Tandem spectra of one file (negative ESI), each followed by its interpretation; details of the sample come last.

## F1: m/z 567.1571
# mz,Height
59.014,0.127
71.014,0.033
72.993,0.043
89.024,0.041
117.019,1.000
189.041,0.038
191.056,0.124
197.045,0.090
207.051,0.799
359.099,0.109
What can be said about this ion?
Ion formula probably C22H31O17-. (p = 0.64). CE 27.5.
Annotated peaks: 59.014 = C2H3O2-; 72.993 = C2HO3-; 89.024 = C3H5O3-; 117.019 = C4H5O4-; 191.056 = C7H11O6-; 197.045 = C9H9O5-; 207.051 = C7H11O7-; 359.099 = C15H19O10-

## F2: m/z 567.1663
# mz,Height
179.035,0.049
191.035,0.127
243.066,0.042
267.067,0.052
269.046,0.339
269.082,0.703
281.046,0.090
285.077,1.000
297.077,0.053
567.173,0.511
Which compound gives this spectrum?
Candidate ion formulas, none certain: C33H27O9- (score 0.72, explains 97%). The first would be C33H28O9 as [M-H]-. Under C33H27O9-: fragments: 297.077 C17H13O5-, 285.077 C16H13O5-, 281.046 C16H9O5-, 269.082 C16H13O4-, 269.046 C15H9O5-, 267.067 C16H11O4-, 243.066 C14H11O4-, 191.035 C10H7O4-, 179.035 C9H7O4-. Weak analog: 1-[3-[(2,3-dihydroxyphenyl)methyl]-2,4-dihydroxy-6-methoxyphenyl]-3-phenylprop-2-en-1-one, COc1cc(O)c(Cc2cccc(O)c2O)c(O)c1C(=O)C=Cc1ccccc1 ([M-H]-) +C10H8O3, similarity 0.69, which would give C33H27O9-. CE 27.5.

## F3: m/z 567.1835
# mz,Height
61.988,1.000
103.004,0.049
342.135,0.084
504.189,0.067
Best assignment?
Candidate ion formulas, none certain: C25H31N2O13- (score 0.79, explains 100%). Under C25H31N2O13-: fragment formulas: 342.135 C19H20NO5-, 103.004 C3H3O4-. CE 27.5.

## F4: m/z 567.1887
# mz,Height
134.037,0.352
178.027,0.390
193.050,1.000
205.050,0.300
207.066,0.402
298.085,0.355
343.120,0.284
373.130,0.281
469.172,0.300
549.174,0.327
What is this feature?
Candidate ion formulas, none certain: C30H31O11- (score 0.77, explains 90%); C31H27N4O7- (score 0.13, explains 90%). The first would be C30H32O11 as [M-H]-. Under C30H31O11-: assigned ions: 373.130 C20H21O7-, 343.120 C19H19O6-, 207.066 C11H11O4-, 205.050 C11H9O4-, 193.050 C10H9O4-. CE 27.5.

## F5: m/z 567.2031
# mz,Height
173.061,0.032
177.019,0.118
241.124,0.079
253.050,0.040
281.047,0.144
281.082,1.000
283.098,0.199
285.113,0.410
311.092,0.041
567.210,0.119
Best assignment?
Ion formula probably C34H31O8-. (p = 0.81). CE 27.5.
Annotated peaks: 177.019 = C9H5O4-; 241.124 = C16H17O2-; 253.050 = C15H9O4-; 281.047 = C16H9O5-; 281.082 = C17H13O4-; 283.098 = C17H15O4-; 285.113 = C17H17O4-; 311.092 = C18H15O5-

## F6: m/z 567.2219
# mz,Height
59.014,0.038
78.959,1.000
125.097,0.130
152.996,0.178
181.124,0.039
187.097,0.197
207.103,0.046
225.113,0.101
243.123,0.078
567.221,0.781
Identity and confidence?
Candidate ion formulas, none certain: C24H40O13P- (score 0.76, explains 98%). Under C24H40O13P-: peaks explained: 243.123 C12H19O5-, 225.113 C12H17O4-, 207.103 C12H15O3-, 187.097 C9H15O4-, 152.996 C3H6O5P-, 125.097 C8H13O-, 78.959 O3P-. CE 27.5.

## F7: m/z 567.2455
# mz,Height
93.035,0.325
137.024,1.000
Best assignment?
C28H39O12-; most likely C28H40O12 as [M-H]-. No structure assigned. (p = 0.79). CE 27.5.
Candidates for C28H40O12 [M-H]-, with the chance of each: CC(C)OCC1OC(OC2OCCC3C(OC(=O)c4ccc(O)cc4)C4OC4(CO)C23)C(O)C(O)C1OC(C)C (37%); something else (63%)
Annotated peaks: 93.035 = C6H5O-; 137.024 = C7H5O3-

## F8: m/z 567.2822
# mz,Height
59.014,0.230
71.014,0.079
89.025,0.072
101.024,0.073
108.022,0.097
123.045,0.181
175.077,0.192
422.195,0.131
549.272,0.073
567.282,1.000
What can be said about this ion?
Ion formula probably C29H43O11-. (p = 0.78). CE 27.5.
Annotated peaks: 59.014 = C2H3O2-; 71.014 = C3H3O2-; 89.025 = C3H5O3-; 101.024 = C4H5O3-; 108.022 = C6H4O2-•; 123.045 = C7H7O2-; 175.077 = C11H11O2-; 422.195 = C22H30O8-•; 549.272 = C29H41O10- (H2O lost); 567.282 = precursor

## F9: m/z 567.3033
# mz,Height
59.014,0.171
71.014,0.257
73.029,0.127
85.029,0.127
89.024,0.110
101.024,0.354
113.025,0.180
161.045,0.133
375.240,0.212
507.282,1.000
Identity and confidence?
C26H47O13-; most likely C24H44O11 as [M+CH3COO]-. No structure assigned. (p = 0.88). CE 27.5.
Annotated peaks: 59.014 = C2H3O2-; 71.014 = C3H3O2-; 73.029 = C3H5O2-; 85.029 = C4H5O2-; 89.024 = C3H5O3-; 101.024 = C4H5O3-; 113.025 = C5H5O3-; 161.045 = C6H9O5-; 375.240 = C19H35O7- (C7H12O6 lost); 507.282 = C24H43O11- (C2H4O2 lost)

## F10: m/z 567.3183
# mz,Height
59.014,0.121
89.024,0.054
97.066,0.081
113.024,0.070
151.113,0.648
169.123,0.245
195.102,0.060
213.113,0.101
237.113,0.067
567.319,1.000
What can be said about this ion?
Ion formula probably C30H47O10-. (p = 0.84). CE 27.5.
Annotated peaks: 59.014 = C2H3O2-; 89.024 = C3H5O3-; 97.066 = C6H9O-; 113.024 = C5H5O3-; 151.113 = C10H15O-; 169.123 = C10H17O2-; 195.102 = C11H15O3-; 213.113 = C11H17O4-; 237.113 = C13H17O4-; 567.319 = precursor

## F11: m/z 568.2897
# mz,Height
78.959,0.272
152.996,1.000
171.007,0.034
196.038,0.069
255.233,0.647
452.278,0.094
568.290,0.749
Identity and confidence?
Probably LPS 18:1, C24H46NO9P, as [M+HCOO]-. (p = 0.79). CE 27.5.
Annotated peaks: 78.959 = O3P-; 152.996 = C3H6O5P-; 196.038 = C5H11NO5P-; 255.233 = C16H31O2-; 452.278 = C21H43NO7P- (C4H4O4 lost); 568.290 = precursor

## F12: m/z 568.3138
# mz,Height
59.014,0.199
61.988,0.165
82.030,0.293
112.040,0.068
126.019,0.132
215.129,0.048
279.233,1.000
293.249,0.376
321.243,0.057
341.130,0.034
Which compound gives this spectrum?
Candidate ion formulas, none certain: C29H46NO10- (score 0.55, explains 76%). Under C29H46NO10-: fragment formulas: 321.243 C20H33O3-, 293.249 C19H33O2-, 279.233 C18H31O2-, 215.129 C11H19O4-, 126.019 C5H4NO3-, 112.040 C5H6NO2-, 82.030 C4H4NO-, 59.014 C2H3O2-. CE 27.5.

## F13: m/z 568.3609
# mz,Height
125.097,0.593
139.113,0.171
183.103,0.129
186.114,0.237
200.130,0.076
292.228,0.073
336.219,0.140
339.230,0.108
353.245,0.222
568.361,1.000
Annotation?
Low-mass fragments fit 139.113 C9H15O-, 125.097 C8H13O-. Candidate ion formulas, none certain: C29H50N3O8- (score 0.26, explains 95%). CE 27.5.

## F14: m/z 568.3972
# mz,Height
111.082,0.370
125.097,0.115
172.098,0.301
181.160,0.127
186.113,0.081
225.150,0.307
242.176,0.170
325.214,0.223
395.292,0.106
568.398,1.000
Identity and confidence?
Candidate ion formulas, none certain: C30H54N3O7- (score 0.70, explains 96%). Under C30H54N3O7-: fragment formulas: 395.292 C22H39N2O4-, 325.214 C17H29N2O4-, 242.176 C13H24NO3-, 225.150 C13H21O3-, 186.113 C9H16NO3-, 181.160 C12H21O-, 172.098 C8H14NO3-, 125.097 C8H13O-, 111.082 C7H11O-. CE 27.5.

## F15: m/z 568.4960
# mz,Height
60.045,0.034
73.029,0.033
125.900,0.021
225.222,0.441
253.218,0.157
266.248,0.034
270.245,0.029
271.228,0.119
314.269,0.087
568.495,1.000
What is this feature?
Tentatively the lipid Cer 34:1;O4 (C34H67NO5, [M-H]-). (p = 0.63). CE 27.5.
Annotated peaks: 60.045 = C2H6NO-; 73.029 = C3H5O2-; 225.222 = C15H29O-; 253.218 = C16H29O2-; 266.248 = C17H32NO-; 271.228 = C16H31O3-; 314.269 = C18H36NO3-; 568.495 = precursor

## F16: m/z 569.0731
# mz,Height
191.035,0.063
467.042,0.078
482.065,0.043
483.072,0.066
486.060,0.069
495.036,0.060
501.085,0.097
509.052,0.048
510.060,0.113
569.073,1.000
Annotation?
Ion formula probably C30H17O12-. (p = 0.89). CE 27.5.
Annotated peaks: 191.035 = C10H7O4-; 482.065 = C27H14O9-•; 483.072 = C27H15O9- (C3H2O3 lost); 486.060 = C26H14O10-•; 569.073 = precursor

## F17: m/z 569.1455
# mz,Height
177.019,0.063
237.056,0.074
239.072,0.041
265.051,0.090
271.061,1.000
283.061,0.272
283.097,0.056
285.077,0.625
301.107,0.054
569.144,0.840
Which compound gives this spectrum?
Ion formula probably C32H25O10-. (p = 0.58). CE 27.5.
Annotated peaks: 177.019 = C9H5O4-; 237.056 = C15H9O3-; 239.072 = C15H11O3-; 265.051 = C16H9O4-; 271.061 = C15H11O5-; 283.061 = C16H11O5-; 283.097 = C17H15O4-; 285.077 = C16H13O5-; 569.144 = precursor

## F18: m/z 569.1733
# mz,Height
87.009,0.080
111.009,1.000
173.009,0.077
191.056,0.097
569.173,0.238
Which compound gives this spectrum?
Candidate ion formulas, none certain: C22H33O17- (score 0.81, explains 100%). Under C22H33O17-: fragments: 191.056 C7H11O6-, 173.009 C6H5O6-, 111.009 C5H3O3-, 87.009 C3H3O3-. CE 27.5.

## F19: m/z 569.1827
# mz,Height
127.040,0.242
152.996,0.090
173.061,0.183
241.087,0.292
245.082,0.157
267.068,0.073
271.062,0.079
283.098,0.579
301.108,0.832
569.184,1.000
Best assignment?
Ion formula probably C33H29O9-. (p = 0.60). CE 27.5.
Candidates for C33H30O9 [M-H]-, with the chance of each: CC(C)=CCC12Oc3cc(O)ccc3C1(O)Oc1cc(O)c(C3=CC4(C)CC(C3)c3ccc(O)cc3O4)c(O)c1C2=O (10%); CC(C)=CCC12Oc3cc(O)c(C4=CC5(C)CC(C4)c4ccc(O)cc4O5)c(O)c3C(=O)C1(O)Oc1cc(O)ccc12 (4%); CC(C)=CCC12Oc3cc(O)c(C4=CCC5(C)CC4c4ccc(O)cc4O5)c(O)c3C(=O)C1(O)Oc1cc(O)ccc12 (3%); something else (83%)
Annotated peaks: 127.040 = C6H7O3-; 173.061 = C11H9O2-; 241.087 = C15H13O3-; 245.082 = C14H13O4-; 271.062 = C15H11O5-; 283.098 = C17H15O4-; 301.108 = C17H17O5-; 569.184 = precursor

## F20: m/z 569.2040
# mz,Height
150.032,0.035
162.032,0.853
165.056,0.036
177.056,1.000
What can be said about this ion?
Candidate ion formulas, none certain: C30H33O11- (score 0.31, explains 100%). CE 27.5.

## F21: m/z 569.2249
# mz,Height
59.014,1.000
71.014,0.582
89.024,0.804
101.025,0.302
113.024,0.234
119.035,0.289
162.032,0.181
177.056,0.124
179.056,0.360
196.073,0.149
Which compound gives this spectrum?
C27H37O13-; most likely C27H38O13 as [M-H]-. No structure assigned. (p = 0.76). CE 27.5.
Annotated peaks: 59.014 = C2H3O2-; 71.014 = C3H3O2-; 89.024 = C3H5O3-; 101.025 = C4H5O3-; 113.024 = C5H5O3-; 119.035 = C4H7O4-; 162.032 = C9H6O3-•; 177.056 = C10H9O3-; 179.056 = C6H11O6-; 196.073 = C10H12O4-•

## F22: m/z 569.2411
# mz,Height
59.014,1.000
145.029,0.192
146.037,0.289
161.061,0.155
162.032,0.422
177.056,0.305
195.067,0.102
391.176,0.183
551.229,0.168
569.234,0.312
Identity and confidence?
Candidate ion formulas, none certain: C31H37O10- (score 0.73, explains 93%); C32H33N4O6- (score 0.09, explains 93%). The first would be C31H38O10 as [M-H]-. Under C31H37O10-: assigned ions: 551.229 C31H35O9-, 391.176 C21H27O7-, 195.067 C10H11O4-, 177.056 C10H9O3-, 161.061 C10H9O2-, 145.029 C9H5O2-, 59.014 C2H3O2-. CE 27.5.

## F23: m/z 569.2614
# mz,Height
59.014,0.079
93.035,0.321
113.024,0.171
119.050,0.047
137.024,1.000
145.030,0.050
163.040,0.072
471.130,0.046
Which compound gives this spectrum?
Ion formula probably C28H41O12-. (p = 0.64). CE 27.5.
Annotated peaks: 59.014 = C2H3O2-; 93.035 = C6H5O-; 113.024 = C5H5O3-; 119.050 = C8H7O-; 137.024 = C7H5O3-; 145.030 = C9H5O2-; 163.040 = C9H7O3-

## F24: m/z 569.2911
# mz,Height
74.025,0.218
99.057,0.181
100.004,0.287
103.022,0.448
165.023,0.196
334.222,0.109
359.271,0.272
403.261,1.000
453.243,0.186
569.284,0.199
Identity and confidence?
Low-mass fragments fit 100.004 C3H2NO3-, 99.057 C4H7N2O-, 74.025 C2H4NO2-. Candidate ion formulas, none certain: C28H45N2O8S- (score 0.30, explains 92%). CE 27.5.

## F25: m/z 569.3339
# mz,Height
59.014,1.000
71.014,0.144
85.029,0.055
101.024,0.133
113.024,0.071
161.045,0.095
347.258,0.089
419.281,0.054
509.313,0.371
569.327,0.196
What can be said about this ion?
Ion formula probably C30H49O10-. (p = 0.82). CE 27.5.
Annotated peaks: 59.014 = C2H3O2-; 71.014 = C3H3O2-; 85.029 = C4H5O2-; 101.024 = C4H5O3-; 113.024 = C5H5O3-; 161.045 = C6H9O5-; 347.258 = C22H35O3-; 419.281 = C25H39O5- (C5H10O5 lost); 509.313 = C28H45O8- (C2H4O2 lost); 569.327 = precursor

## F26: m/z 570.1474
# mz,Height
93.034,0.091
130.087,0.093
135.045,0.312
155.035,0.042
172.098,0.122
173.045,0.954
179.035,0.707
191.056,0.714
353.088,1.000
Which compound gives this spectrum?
Candidate ion formulas, none certain: C24H28NO15- (score 0.83, explains 86%). The first would be C24H29NO15 as [M-H]-. Under C24H28NO15-: fragment formulas: 353.088 C16H17O9-, 191.056 C7H11O6-, 179.035 C9H7O4-, 173.045 C7H9O5-, 172.098 C8H14NO3-, 155.035 C7H7O4-, 135.045 C8H7O2-, 130.087 C6H12NO2-, 93.034 C6H5O-. CE 27.5.

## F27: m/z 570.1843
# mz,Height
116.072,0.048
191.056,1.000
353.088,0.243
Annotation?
Candidate ion formulas, none certain: C25H32NO14- (score 0.57, explains 100%). The first would be C25H33NO14 as [M-H]-. Under C25H32NO14-: main product ions: 353.088 C16H17O9-, 191.056 C7H11O6-, 116.072 C5H10NO2-. CE 27.5.

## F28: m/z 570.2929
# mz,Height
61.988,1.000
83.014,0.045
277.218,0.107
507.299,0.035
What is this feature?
Candidate ion formulas, none certain: C29H48NO6S2- (score 0.09, explains 89%). CE 27.5.

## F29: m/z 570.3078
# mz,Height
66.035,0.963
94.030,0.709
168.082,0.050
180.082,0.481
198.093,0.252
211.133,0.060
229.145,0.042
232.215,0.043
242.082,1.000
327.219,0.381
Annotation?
Candidate ion formulas, none certain: C32H44NO8- (score 0.89, explains 87%). The first would be C32H45NO8 as [M-H]-. Under C32H44NO8-: peaks explained: 327.219 C18H31O5-, 242.082 C14H12NO3-, 229.145 C12H21O4-, 211.133 C12H19O3-, 198.093 C13H12NO-, 180.082 C13H10N-, 168.082 C12H10N-, 94.030 C5H4NO-, 66.035 C4H4N-. CE 27.5.

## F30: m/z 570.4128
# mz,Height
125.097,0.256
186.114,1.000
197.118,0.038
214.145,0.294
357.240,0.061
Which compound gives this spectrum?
Candidate ion formulas, none certain: C28H61NO8P- (score 0.60, explains 100%); C30H56N3O7- (score 0.34, explains 100%). Under C28H61NO8P-: main product ions: 357.240 C16H38O6P-, 214.145 C11H20NO3-, 186.114 C9H16NO3-, 125.097 C8H13O-. CE 27.5.

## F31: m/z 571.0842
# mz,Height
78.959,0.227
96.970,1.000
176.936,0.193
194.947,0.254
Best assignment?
Reads as inorganic or metal-containing ion. (p = 0.65). CE 27.5.

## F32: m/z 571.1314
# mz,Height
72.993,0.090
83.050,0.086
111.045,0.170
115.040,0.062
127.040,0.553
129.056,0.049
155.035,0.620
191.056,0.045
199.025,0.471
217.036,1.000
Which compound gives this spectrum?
Ion formula probably C24H27O16-. (p = 0.51). CE 27.5.
Annotated peaks: 72.993 = C2HO3-; 83.050 = C5H7O-; 111.045 = C6H7O2-; 115.040 = C5H7O3-; 127.040 = C6H7O3-; 129.056 = C6H9O3-; 155.035 = C7H7O4-; 191.056 = C7H11O6-; 199.025 = C8H7O6-; 217.036 = C8H9O7-

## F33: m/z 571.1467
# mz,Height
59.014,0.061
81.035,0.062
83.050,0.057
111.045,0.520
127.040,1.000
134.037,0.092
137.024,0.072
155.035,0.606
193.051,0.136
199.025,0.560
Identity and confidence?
Candidate ion formulas, none certain: C28H27O13- (score 0.76, explains 100%). Under C28H27O13-: fragments: 199.025 C8H7O6-, 193.051 C10H9O4-, 155.035 C7H7O4-, 137.024 C7H5O3-, 127.040 C6H7O3-, 111.045 C6H7O2-, 83.050 C5H7O-, 81.035 C5H5O-, 59.014 C2H3O2-. CE 27.5.

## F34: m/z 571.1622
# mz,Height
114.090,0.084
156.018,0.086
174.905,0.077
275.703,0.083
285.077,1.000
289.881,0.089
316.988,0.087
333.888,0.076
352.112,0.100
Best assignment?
Ion formula probably C32H27O10-. (p = 0.52). CE 27.5.
Annotated peaks: 285.077 = C16H13O5-; 352.112 = C24H16O3-•

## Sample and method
Source given for the study: Coptis chinensis
Instrument: Q Exactive
Dataset: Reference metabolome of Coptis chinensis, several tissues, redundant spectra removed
